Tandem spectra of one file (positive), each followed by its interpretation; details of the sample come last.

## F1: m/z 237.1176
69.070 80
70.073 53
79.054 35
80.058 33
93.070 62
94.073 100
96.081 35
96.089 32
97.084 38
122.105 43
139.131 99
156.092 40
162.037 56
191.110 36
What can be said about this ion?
By mass alone: 96.081 C6H10N+, 69.070 C5H9+. RT = 4.8 min Energy setting: 30.

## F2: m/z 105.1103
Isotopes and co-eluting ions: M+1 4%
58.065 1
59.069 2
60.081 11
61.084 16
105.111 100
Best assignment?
Best ion formula, uncertain: C5H14NO+. What was isolated is the M+1 isotope of that ion. RT = 4.8 min Energy setting: 30.

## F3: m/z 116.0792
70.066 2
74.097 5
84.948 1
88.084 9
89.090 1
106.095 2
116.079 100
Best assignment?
Precursor loses CO to 88.084. RT = 4.7 min Energy setting: 30.

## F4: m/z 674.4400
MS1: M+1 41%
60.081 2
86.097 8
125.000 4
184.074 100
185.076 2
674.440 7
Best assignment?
Best ion formula, uncertain: C35H65NO9P+. Likely class: Glycerophospholipids. Confidence 0.90. RT = 4.6 min Energy setting: 30.
Fragment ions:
- m/z 86.097 C5H12N+
- m/z 184.074 C5H15NO4P+
- m/z 674.440 precursor

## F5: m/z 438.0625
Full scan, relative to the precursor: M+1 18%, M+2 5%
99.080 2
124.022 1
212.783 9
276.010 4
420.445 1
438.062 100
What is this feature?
Ion formula C17H21KNO8S+; adduct and structure open. This ion alone may not settle the call. RT = 4.6 min Energy setting: 30.

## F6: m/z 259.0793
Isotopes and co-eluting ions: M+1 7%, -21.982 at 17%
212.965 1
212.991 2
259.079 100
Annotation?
Ion formula C9H16NaO7+; adduct and structure open. This ion alone may not settle the call. RT = 4.7 min Energy setting: 30.

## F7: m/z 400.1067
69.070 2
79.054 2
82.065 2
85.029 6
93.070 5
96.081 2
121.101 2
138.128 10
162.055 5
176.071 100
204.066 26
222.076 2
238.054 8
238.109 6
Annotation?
Best ion formula, uncertain: C17H22NO8S+. Confidence 0.51. The spectrum may be mixed. RT = 4.8 min Energy setting: 30.
Fragment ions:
- m/z 85.029 C4H5O2+
- m/z 93.070 C7H9+
- m/z 138.128 C9H16N+
- m/z 162.055 C9H8NO2+
- m/z 176.071 C10H10NO2+
- m/z 204.066 C11H10NO3+
- m/z 238.054 C11H12NO3S+

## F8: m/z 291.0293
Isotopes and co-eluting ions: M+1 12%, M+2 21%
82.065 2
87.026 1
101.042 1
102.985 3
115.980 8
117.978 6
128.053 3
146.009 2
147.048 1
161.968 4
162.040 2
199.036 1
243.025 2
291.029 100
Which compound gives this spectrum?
Precursor loses CH4S to 243.025. By mass alone: 82.065 C5H8N+. RT = 4.9 min Energy setting: 30.

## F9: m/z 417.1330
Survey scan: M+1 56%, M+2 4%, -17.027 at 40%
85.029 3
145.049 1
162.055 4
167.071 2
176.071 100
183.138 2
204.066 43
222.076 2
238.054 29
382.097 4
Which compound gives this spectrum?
Unassigned. RT = 4.8 min Energy setting: 30.

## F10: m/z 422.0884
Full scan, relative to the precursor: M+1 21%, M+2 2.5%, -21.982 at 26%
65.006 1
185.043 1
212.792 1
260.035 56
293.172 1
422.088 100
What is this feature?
Best ion formula, uncertain: C17H21NNaO8S+. Confidence 0.67. RT = 4.7 min Energy setting: 30.
Fragment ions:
- m/z 260.035 C11H11NNaO3S+
- m/z 422.088 precursor

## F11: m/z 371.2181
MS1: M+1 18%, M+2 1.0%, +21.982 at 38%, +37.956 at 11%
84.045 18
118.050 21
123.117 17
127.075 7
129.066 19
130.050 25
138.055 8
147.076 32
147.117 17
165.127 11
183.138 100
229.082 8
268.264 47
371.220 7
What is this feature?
C18H31N2O6+; most likely C18H30N2O6 as [M+H]+. No structure assigned. Likely class: Carboxylic acids and derivatives. Confidence 0.81. RT = 4.6 min Energy setting: 30.
Fragment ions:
- m/z 84.045 C4H6NO+
- m/z 118.050 C4H8NO3+
- m/z 123.117 C9H15+
- m/z 127.075 C7H11O2+
- m/z 129.066 C5H9N2O2+
- m/z 130.050 C5H8NO3+
- m/z 138.055 C7H8NO2+
- m/z 147.076 C5H11N2O3+
- m/z 147.117 C11H15+
- m/z 165.127 C11H17O+
- m/z 183.138 C11H19O2+
- m/z 229.082 C9H13N2O5+
- m/z 371.220 precursor

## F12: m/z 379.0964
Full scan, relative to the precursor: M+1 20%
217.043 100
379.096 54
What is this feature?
Best ion formula, uncertain: C17H19N2O6S+. This scan alone may not settle the call. Confidence 0.82. RT = 4.7 min Energy setting: 30.
Fragment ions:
- m/z 217.043 C11H9N2OS+
- m/z 379.096 precursor

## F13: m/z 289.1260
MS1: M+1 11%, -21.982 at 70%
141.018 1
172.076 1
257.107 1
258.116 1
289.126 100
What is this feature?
Ion formula C11H22NaO7+; adduct and structure open. This ion alone may not settle the call. RT = 4.6 min Energy setting: 30.

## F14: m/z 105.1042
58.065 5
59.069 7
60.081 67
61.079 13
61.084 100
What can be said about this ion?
By mass alone: 60.081 C3H10N+, 58.065 C3H8N+. The spectrum may be mixed. RT = 4.8 min Energy setting: 30.

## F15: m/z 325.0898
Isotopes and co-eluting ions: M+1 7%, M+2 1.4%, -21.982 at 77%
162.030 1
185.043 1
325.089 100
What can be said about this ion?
Best ion formula, uncertain: C13H18NaO8+. Confidence 0.83. RT = 4.7 min Energy setting: 30.
Fragment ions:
- m/z 162.030 C7H7NaO3+•
- m/z 185.043 C6H10NaO5+
- m/z 325.089 precursor
Structure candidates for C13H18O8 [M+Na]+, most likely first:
- Tachioside, COc1cc(OC2OC(CO)C(O)C(O)C2O)ccc1O: 16%
- COc1cc(O)cc(OC2OC(CO)C(O)C(O)C2O)c1: 5%
- COc1ccc(O)c(OC2OC(CO)C(O)C(O)C2O)c1: 3%
- none of these: 76%

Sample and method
Sample origin: Arabidopsis thaliana
MS platform: Thermo Q Exactive HF hybrid Orbitrap
Sample: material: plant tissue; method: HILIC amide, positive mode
Project: Arabidopsis Nit1 knockout metabolomics
